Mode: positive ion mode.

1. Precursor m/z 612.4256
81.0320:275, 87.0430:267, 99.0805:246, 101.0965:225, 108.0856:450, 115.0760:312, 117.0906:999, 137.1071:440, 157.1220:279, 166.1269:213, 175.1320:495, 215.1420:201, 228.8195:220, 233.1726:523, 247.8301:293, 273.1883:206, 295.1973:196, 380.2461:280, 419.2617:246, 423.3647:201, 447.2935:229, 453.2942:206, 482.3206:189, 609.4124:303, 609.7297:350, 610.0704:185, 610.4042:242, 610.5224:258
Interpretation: Low-mass fragments fit 157.1220 C9H17O2+, 137.1071 C8H13N2+, 117.0906 C6H13O2+, 101.0965 C6H13O+, 99.0805 C6H11O+. RT 520 s.

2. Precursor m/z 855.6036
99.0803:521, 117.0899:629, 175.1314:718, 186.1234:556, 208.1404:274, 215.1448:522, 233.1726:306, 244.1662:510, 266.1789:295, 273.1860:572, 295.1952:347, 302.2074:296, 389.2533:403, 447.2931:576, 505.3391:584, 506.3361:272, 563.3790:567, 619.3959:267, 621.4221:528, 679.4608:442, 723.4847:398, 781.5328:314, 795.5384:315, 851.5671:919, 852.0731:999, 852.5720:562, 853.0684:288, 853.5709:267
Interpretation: Low-mass fragments fit 99.0803 C6H11O+. RT 512 s.

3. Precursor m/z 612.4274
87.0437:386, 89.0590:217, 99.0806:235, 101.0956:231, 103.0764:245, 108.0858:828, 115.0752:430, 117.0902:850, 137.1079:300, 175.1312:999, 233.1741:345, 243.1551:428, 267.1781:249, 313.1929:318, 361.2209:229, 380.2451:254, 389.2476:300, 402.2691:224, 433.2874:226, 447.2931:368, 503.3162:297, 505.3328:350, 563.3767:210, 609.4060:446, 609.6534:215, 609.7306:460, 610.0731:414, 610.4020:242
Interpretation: Low-mass fragments fit 115.0752 C6H11O2+, 99.0806 C6H11O+, 89.0590 C4H9O2+, 87.0437 C4H7O2+. Often a marker: 89.0590 (polyethylene glycol unit); isomers are possible. RT 520 s.

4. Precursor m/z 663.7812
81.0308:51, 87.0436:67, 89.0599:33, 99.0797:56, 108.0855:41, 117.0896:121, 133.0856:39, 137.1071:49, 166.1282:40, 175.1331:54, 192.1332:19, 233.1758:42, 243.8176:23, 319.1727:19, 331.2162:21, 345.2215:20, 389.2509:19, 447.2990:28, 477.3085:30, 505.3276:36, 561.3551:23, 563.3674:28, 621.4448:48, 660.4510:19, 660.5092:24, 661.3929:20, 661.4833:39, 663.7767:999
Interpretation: Low-mass fragments fit 137.1071 C8H13N2+, 133.0856 C6H13O3+, 89.0599 C4H9O2+, 87.0436 C4H7O2+. Often a marker: 133.0856 (polyethylene glycol unit), 89.0599 (polyethylene glycol unit); isomers are possible. RT 514 s.

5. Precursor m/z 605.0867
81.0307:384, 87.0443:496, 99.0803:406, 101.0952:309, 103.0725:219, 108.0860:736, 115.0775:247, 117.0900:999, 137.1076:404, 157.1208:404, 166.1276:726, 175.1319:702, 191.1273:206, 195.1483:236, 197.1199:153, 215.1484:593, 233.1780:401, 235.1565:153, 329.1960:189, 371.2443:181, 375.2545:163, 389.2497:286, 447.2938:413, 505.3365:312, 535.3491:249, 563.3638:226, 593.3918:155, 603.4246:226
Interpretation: Low-mass fragments fit 137.1076 C8H13N2+, 99.0803 C6H11O+, 87.0443 C4H7O2+. RT 521 s.

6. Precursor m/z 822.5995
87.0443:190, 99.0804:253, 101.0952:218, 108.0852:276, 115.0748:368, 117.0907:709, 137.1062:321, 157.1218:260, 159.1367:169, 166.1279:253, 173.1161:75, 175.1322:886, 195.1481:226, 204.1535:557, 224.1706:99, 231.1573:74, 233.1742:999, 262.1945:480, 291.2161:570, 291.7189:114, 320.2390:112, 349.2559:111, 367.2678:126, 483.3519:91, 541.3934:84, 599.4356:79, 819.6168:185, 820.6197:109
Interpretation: Best ion formula, uncertain: C47H85NO8P+. This scan alone may not settle the call. RT 518 s.
Fragment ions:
87.0443 = C4H7O2+
99.0804 = C6H11O+
101.0952 = C6H13O+
115.0748 = C6H11O2+
117.0907 = C6H13O2+
157.1218 = C9H17O2+
159.1367 = C9H19O2+
173.1161 = C9H17O3+
175.1322 = C9H19O3+
233.1742 = C12H25O4+
291.2161 = C15H31O5+

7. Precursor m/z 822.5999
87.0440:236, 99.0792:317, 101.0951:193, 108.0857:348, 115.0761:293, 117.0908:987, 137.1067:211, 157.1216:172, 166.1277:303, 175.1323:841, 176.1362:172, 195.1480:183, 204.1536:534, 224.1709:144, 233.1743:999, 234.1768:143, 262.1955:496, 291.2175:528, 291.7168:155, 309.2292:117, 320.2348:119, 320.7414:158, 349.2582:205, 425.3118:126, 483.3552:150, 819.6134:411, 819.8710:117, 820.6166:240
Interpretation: Best ion formula, uncertain: C47H85NO8P+. RT 517 s.
Fragment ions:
87.0440 = C4H7O2+
101.0951 = C6H13O+
115.0761 = C6H11O2+
117.0908 = C6H13O2+
157.1216 = C9H17O2+
175.1323 = C9H19O3+
233.1743 = C12H25O4+
291.2175 = C18H29NO2+•
309.2292 = C18H31NO3+•
320.2348 = C16H35NO3P+

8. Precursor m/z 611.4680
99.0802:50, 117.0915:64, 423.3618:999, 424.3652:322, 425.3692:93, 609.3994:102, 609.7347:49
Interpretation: Best ion formula, uncertain: C39H63O5+. This scan alone may not settle the call. RT 514 s.
Fragment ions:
99.0802 = C6H11O+
117.0915 = C6H13O2+
423.3618 = C30H47O+

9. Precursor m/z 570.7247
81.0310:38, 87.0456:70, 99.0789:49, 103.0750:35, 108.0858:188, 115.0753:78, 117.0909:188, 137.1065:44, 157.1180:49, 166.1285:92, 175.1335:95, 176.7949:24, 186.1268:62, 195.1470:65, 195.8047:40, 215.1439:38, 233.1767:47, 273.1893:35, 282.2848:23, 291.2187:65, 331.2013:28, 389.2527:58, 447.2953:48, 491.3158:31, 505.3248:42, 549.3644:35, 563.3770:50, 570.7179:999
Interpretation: Low-mass fragments fit 137.1065 C8H13N2+, 117.0909 C6H13O2+, 115.0753 C6H11O2+. RT 517 s.

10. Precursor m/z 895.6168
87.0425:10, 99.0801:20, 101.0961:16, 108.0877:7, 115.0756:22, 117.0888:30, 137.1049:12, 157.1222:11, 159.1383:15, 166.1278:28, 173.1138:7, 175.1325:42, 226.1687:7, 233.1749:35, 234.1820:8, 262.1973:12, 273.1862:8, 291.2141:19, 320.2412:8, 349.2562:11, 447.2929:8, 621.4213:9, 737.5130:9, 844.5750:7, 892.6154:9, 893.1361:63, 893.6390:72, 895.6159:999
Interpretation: Low-mass fragments fit 159.1383 C9H19O2+, 157.1222 C9H17O2+, 115.0756 C6H11O2+, 101.0961 C6H13O+, 99.0801 C6H11O+. RT 523 s.

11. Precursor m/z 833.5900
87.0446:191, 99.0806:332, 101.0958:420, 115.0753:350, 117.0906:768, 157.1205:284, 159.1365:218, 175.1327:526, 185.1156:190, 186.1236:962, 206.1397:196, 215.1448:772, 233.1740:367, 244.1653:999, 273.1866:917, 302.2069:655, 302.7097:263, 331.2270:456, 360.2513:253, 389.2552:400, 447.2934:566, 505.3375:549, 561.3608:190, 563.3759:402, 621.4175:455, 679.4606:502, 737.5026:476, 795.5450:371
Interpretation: Low-mass fragments fit 117.0906 C6H13O2+, 115.0753 C6H11O2+, 101.0958 C6H13O+, 99.0806 C6H11O+, 87.0446 C4H7O2+. RT 518 s.

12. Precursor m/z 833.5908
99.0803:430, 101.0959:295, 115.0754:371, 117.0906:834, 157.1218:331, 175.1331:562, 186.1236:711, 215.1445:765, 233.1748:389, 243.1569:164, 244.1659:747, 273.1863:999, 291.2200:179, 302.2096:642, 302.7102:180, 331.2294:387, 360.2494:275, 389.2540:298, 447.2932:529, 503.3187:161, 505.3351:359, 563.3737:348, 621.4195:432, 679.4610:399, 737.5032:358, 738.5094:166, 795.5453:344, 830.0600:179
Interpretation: Low-mass fragments fit 115.0754 C6H11O2+, 101.0959 C6H13O+, 99.0803 C6H11O+. RT 516 s.

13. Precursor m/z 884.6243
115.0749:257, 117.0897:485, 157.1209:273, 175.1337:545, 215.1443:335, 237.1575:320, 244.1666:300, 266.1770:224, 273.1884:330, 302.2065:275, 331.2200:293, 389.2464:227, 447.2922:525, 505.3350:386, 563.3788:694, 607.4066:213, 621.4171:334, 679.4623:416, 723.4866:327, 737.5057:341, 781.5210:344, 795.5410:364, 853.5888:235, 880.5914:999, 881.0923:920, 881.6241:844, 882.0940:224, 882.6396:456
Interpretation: No confident match or formula. RT 522 s.

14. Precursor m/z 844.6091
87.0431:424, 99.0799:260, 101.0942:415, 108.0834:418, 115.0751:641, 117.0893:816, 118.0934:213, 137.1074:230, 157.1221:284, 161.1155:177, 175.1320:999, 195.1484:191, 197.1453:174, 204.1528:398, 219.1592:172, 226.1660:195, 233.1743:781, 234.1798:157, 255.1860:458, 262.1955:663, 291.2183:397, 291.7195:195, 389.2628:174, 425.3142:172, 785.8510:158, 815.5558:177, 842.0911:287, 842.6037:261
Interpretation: Low-mass fragments fit 157.1221 C9H17O2+, 137.1074 C8H13N2+, 115.0751 C6H11O2+. RT 513 s.

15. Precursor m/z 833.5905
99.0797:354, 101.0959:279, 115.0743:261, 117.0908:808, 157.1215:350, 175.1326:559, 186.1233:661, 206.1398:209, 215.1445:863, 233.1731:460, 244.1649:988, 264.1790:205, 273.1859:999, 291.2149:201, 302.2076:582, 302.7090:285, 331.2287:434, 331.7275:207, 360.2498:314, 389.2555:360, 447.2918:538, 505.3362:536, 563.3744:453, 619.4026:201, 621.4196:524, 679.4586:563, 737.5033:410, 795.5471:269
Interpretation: Low-mass fragments fit 117.0908 C6H13O2+, 101.0959 C6H13O+. RT 517 s.

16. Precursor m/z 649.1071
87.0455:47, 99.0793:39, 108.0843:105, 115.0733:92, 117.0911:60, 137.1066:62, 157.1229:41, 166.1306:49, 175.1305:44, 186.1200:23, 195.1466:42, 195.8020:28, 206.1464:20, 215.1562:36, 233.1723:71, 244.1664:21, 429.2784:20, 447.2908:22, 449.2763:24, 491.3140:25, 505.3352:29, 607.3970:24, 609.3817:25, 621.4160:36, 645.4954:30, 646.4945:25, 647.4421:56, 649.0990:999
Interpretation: Low-mass fragments fit 137.1066 C8H13N2+, 117.0911 C6H13O2+. RT 515 s.

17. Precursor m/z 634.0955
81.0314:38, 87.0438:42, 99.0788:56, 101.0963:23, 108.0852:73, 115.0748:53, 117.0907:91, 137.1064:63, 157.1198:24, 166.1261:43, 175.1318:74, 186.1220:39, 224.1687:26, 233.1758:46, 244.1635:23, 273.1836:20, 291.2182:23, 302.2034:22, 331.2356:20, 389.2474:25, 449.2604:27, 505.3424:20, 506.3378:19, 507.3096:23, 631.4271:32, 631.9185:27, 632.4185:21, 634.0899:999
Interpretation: Low-mass fragments fit 137.1064 C8H13N2+, 117.0907 C6H13O2+, 101.0963 C6H13O+, 87.0438 C4H7O2+. RT 519 s.

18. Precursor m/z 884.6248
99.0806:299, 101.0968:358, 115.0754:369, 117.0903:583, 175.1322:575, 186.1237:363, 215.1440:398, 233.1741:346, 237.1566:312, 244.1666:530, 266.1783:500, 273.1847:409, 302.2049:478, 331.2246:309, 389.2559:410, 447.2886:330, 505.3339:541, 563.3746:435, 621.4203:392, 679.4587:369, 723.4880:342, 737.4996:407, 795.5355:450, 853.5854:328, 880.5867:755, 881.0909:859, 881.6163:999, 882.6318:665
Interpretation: Low-mass fragments fit 115.0754 C6H11O2+, 99.0806 C6H11O+. RT 523 s.

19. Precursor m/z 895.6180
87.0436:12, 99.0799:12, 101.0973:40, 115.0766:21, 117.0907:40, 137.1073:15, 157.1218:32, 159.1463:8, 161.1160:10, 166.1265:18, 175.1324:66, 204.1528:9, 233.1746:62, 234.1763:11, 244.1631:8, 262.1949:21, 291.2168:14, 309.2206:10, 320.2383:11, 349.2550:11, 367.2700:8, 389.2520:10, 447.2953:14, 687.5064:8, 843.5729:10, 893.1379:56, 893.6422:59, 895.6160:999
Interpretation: Low-mass fragments fit 157.1218 C9H17O2+, 137.1073 C8H13N2+, 117.0907 C6H13O2+, 87.0436 C4H7O2+. RT 522 s.
